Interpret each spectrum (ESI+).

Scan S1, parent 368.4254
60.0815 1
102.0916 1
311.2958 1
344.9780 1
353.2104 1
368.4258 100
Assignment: Ion formula probably C25H54N+. The call may need more than this one scan. RT = 469 s

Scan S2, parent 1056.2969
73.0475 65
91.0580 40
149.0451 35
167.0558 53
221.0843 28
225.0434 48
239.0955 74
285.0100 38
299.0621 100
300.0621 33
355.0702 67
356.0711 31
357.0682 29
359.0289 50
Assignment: Small ions: 149.0451 C5H9O5+. RT = 471 s

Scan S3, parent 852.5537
60.0815 2
86.0970 8 C5H12N+
125.0001 4
184.0736 100 C5H15NO4P+
Assignment: Probably PC 42:11, C50H78NO8P, as [M+H]+. Another ion of the same compound would help confirm this. RT = 471 s

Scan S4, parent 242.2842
142.1593 3 C9H20N+ (loss of C7H16)
184.2064 1 C12H26N+ (loss of C4H10)
186.2218 3 C12H28N+ (loss of C4H8)
242.2843 100 C16H36N+ precursor
Assignment: [M]+ of C16H36N; best candidate, uncertain: Tetrabutylammonium, CCCC[N+](CCCC)(CCCC)CCCC. Class: Organonitrogen compounds. RT = 472 s.
Ranked candidates for C16H36N [M]+: Tetrabutylammonium, CCCC[N+](CCCC)(CCCC)CCCC, p=0.54; something else, p=0.46

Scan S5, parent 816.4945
60.9256 6
71.0738 6
86.0971 57 C5H12N+
121.1018 4 C9H13+
146.9823 5
162.9559 100 C2H5KO4P+
184.0735 39
185.0761 3
301.6797 6
595.4736 7
692.4723 4
702.5077 4
757.4211 25 C41H67KO8P+ (loss of C3H9N)
816.4948 3 C44H76KNO8P+ precursor
Assignment: Tentatively the lipid PC 36:6 (C44H76NO8P, [M+K]+). Another ion of the same compound would help confirm this. RT = 473 s

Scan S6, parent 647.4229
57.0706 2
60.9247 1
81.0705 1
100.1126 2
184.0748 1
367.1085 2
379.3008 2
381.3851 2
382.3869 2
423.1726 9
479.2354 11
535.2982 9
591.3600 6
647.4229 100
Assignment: Small ions: 100.1126 C6H14N+, 81.0705 C6H9+, 57.0706 C4H9+. Ranked ion formulas (unconfirmed): C43H55N2O3+, score 0.08. RT = 479 s

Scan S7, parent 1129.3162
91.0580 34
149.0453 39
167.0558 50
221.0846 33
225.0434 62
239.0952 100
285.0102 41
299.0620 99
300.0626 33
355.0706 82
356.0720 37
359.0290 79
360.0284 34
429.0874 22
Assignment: Small ions: 149.0453 C5H9O5+. RT = 479 s

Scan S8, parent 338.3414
57.0707 32 C4H9+
69.0706 35 C5H9+
71.0863 25 C5H11+
81.0706 20 C6H9+
83.0862 45 C6H11+
95.0861 26 C7H11+
97.1018 39 C7H13+
109.1017 19 C8H13+
111.1173 26 C8H15+
114.0917 21 C6H12NO+
135.1172 22 C10H15+
303.3049 29 C22H39+ (loss of H2O + NH3)
321.3153 32 C22H41O+ (loss of NH3)
338.3423 100 C22H44NO+ precursor
Assignment: Likely formula C22H43NO ([M+H]+, ion C22H44NO+). RT = 480 s

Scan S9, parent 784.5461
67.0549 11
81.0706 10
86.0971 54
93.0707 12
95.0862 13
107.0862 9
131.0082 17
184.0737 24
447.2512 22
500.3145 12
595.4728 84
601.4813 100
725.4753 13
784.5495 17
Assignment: Precursor loses C3H9N to 725.4753. Small ions: 107.0862 C8H11+, 95.0862 C7H11+, 93.0707 C7H9+, 86.0971 C5H12N+, 81.0706 C6H9+, 67.0549 C5H7+. RT = 484 s

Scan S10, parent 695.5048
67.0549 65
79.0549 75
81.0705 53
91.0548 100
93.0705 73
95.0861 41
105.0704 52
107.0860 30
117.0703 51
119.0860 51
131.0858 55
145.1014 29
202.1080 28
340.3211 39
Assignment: Small ions: 145.1014 C11H13+, 131.0858 C10H11+, 119.0860 C9H11+, 117.0703 C9H9+, 107.0860 C8H11+, 105.0704 C8H9+, 95.0861 C7H11+, 93.0705 C7H9+, 91.0548 C7H7+, 81.0705 C6H9+, 79.0549 C6H7+, 67.0549 C5H7+. Commonly read as 91.0548 (benzyl or tropylium), though other structures fit. Ranked ion formulas (unconfirmed): C35H71N2O11+, score 0.12. RT = 485 s

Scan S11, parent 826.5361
60.9284 3
79.0548 3
81.0707 2
86.0970 25 C5H12N+
93.0705 3
95.0863 3
119.0863 2
125.0003 3
146.9819 46 C2H5NaO4P+
184.0736 100
621.4890 8
643.4708 42
705.5433 3
767.4635 6 C43H69NaO8P+ (loss of C3H9N)
Assignment: Ion formula probably C46H78NNaO8P+. RT = 490 s

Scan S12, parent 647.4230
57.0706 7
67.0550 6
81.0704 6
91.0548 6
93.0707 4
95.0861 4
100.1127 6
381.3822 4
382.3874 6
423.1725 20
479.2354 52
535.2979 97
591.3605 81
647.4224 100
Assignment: Precursor loses C4H8 to 591.3605. Ranked ion formulas (unconfirmed): C30H63O14+, score 0.68. The first would be C30H62O14 as [M+H]+. If C30H63O14+: fragments: 591.3605 C26H55O14+, 535.2979 C22H47O14+, 479.2354 C18H39O14+, 423.1725 C14H31O14+, 95.0861 C7H11+, 93.0707 C7H9+, 91.0548 C7H7+, 81.0704 C6H9+, 67.0550 C5H7+, 57.0706 C4H9+. RT = 492 s

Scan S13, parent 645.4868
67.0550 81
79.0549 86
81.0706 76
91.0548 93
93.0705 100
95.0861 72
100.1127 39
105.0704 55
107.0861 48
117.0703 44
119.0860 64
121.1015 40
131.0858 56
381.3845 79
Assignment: Small ions: 131.0858 C10H11+, 121.1015 C9H13+, 119.0860 C9H11+, 117.0703 C9H9+, 107.0861 C8H11+, 105.0704 C8H9+, 100.1127 C6H14N+, 95.0861 C7H11+, 93.0705 C7H9+, 91.0548 C7H7+, 81.0706 C6H9+, 79.0549 C6H7+, 67.0550 C5H7+. Commonly read as 91.0548 (benzyl or tropylium), though other structures fit. Ranked ion formulas (unconfirmed): C38H65N2O6+, score 0.11. RT = 494 s

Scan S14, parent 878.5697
86.0970 7 C5H12N+
125.0002 3
184.0736 100 C5H15NO4P+
Assignment: Probably PC 44:12, C52H80NO8P, as [M+H]+. RT = 495 s

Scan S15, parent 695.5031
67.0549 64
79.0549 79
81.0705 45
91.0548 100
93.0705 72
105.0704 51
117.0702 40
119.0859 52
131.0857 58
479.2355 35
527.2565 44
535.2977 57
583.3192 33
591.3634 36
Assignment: Small ions: 131.0857 C10H11+, 119.0859 C9H11+, 117.0702 C9H9+, 105.0704 C8H9+, 93.0705 C7H9+, 91.0548 C7H7+, 81.0705 C6H9+, 79.0549 C6H7+, 67.0549 C5H7+. Commonly read as 91.0548 (benzyl or tropylium), though other structures fit. Ranked ion formulas (unconfirmed): C47H67O4+, score 0.43. RT = 497 s

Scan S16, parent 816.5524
60.0815 2
86.0971 9 C5H12N+
104.1074 1
104.9928 1
125.0001 3
148.0349 2
162.9562 4
184.0737 100 C5H15NO4P+
669.4854 1
675.4979 4 C37H72O8P+ (loss of C10H7N)
Assignment: Composition C47H79NO8P+; not identified further. Class: Glycerophospholipids. A better scan would help confirm this. RT = 497 s

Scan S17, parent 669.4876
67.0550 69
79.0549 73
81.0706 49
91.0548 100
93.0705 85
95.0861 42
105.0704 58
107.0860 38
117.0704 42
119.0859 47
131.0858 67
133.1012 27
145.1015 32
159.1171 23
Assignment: Ranked ion formulas (unconfirmed): C45H65O4+, score 0.66. The first would be C45H64O4 as [M+H]+. If C45H65O4+: peaks explained: 159.1171 C12H15+, 145.1015 C11H13+, 133.1012 C10H13+, 131.0858 C10H11+, 119.0859 C9H11+, 117.0704 C9H9+, 107.0860 C8H11+, 105.0704 C8H9+, 95.0861 C7H11+, 93.0705 C7H9+, 91.0548 C7H7+, 81.0706 C6H9+, 79.0549 C6H7+, 67.0550 C5H7+. RT = 501 s

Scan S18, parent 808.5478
60.0814 2
60.9348 1
86.0970 7 C5H12N+
120.9663 5
124.9996 3
164.0085 6
184.0736 100 C5H15NO4P+
185.0766 3
186.0782 3
645.4894 2
667.4704 9 C38H68O7P+ (loss of C7H11NO2)
711.9279 2
Assignment: Ion formula probably C45H79NO9P+. RT = 503 s

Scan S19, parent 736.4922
67.0549 19 C5H7+
79.0549 16 C6H7+
81.0704 23 C6H9+
91.0545 16 C7H7+
93.0706 20 C7H9+
95.0861 25 C7H11+
109.1012 13 C8H13+
119.0860 14 C9H11+
121.1015 18 C9H13+
133.1016 13 C10H13+
161.1324 14 C12H17+
184.0736 92 C5H15NO4P+
337.2740 18 C21H37O3+
595.4727 100
Assignment: Composition C41H71NO8P+; not identified further. Class: Glycerophospholipids. RT = 503 s

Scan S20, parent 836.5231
67.0550 42 C5H7+
79.0549 47 C6H7+
81.0705 33 C6H9+
91.0548 65 C7H7+
93.0704 45 C7H9+
95.0860 24 C7H11+
105.0703 33 C8H9+
117.0705 31 C9H9+
119.0859 35 C9H11+
131.0859 40 C10H11+
133.1013 21 C10H13+
145.1015 24 C11H13+
184.0737 84 C5H15NO4P+
695.5049 100
Assignment: Composition C49H75NO8P+; not identified further. Class: Glycerophospholipids. RT = 510 s

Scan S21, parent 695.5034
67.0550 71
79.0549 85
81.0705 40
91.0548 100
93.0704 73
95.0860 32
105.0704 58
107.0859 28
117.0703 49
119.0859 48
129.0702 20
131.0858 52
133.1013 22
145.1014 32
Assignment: Ranked ion formulas (unconfirmed): C47H67O4+, score 0.64. The first would be C47H66O4 as [M+H]+. If C47H67O4+: main product ions: 145.1014 C11H13+, 133.1013 C10H13+, 131.0858 C10H11+, 129.0702 C10H9+, 119.0859 C9H11+, 117.0703 C9H9+, 107.0859 C8H11+, 105.0704 C8H9+, 95.0860 C7H11+, 93.0704 C7H9+, 91.0548 C7H7+, 81.0705 C6H9+, 79.0549 C6H7+, 67.0550 C5H7+. RT = 511 s

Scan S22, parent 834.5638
60.0816 2
86.0971 8 C5H12N+
125.0002 3
184.0737 100 C5H15NO4P+
185.0758 2
186.0784 1
Assignment: Ion formula probably C47H81NO9P+. RT = 514 s

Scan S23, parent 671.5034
67.0549 78 C5H7+
79.0548 80 C6H7+
81.0705 64 C6H9+
91.0548 100 C7H7+
93.0704 73 C7H9+
95.0861 58 C7H11+
105.0703 62 C8H9+
107.0860 39 C8H11+
117.0701 41 C9H9+
119.0858 69 C9H11+
121.1015 25 C9H13+
131.0857 50 C10H11+
133.1013 37 C10H13+
145.1014 29 C11H13+
Assignment: Ion formula probably C45H67O4+. RT = 518 s

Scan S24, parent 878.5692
86.0970 8 C5H12N+
104.1074 1
125.0001 3
184.0736 100 C5H15NO4P+
Assignment: Probably PC 44:12, C52H80NO8P, as [M+H]+. RT = 519 s

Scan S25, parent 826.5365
67.0549 3
71.0736 3
81.0705 4 C6H9+
86.0970 38 C5H12N+
91.0548 4
95.0861 3
121.1015 3
146.9820 72 C2H5NaO4P+
184.0736 43
513.2382 4
621.4878 11
643.4701 100
767.4615 16
826.5315 4 C46H78NNaO8P+ precursor
Assignment: Likely formula C46H78NO8P ([M+Na]+, ion C46H78NNaO8P+). RT = 526 s

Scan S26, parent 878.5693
86.0970 9 C5H12N+
125.0000 3
146.9818 1
184.0736 100 C5H15NO4P+
695.5062 2
711.9668 1
Assignment: Probably PC 44:12, C52H80NO8P, as [M+H]+. RT = 531 s

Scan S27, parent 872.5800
86.0971 7 C5H12N+
125.0002 3
184.0736 100 C5H15NO4P+
709.9192 1
710.0532 1
Assignment: Probably PC 42:9;O, C50H82NO9P, as [M+H]+. RT = 533 s

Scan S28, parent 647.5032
67.0550 100 C5H7+
79.0549 84 C6H7+
81.0706 92 C6H9+
91.0548 99 C7H7+
93.0704 92 C7H9+
95.0860 92 C7H11+
105.0705 66 C8H9+
107.0860 57 C8H11+
109.1016 40 C8H13+
117.0704 36 C9H9+
119.0859 74 C9H11+
121.1016 47 C9H13+
131.0856 44 C10H11+
133.1015 49 C10H13+
Assignment: Likely formula C43H68O5 ([M+H-H2O]+, ion C43H67O4+). RT = 539 s

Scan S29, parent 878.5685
81.0706 1
86.0971 16 C5H12N+
91.0546 1
93.0705 1
104.1077 1
121.1013 1
125.0003 4
146.9820 18 C2H5NaO4P+
184.0736 100
673.5165 2
695.5021 25
696.5102 1
819.4967 3
878.5650 1 C50H82NNaO8P+ precursor
Assignment: Ion formula probably C50H82NNaO8P+. RT = 543 s

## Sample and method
Sample origin: Danio rerio
Instrument: Thermo Q Exactive HF-X Orbitrap
Genotype: wild type
Method: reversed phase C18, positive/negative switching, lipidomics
Time: 4 weeks
Material: muscle
Sample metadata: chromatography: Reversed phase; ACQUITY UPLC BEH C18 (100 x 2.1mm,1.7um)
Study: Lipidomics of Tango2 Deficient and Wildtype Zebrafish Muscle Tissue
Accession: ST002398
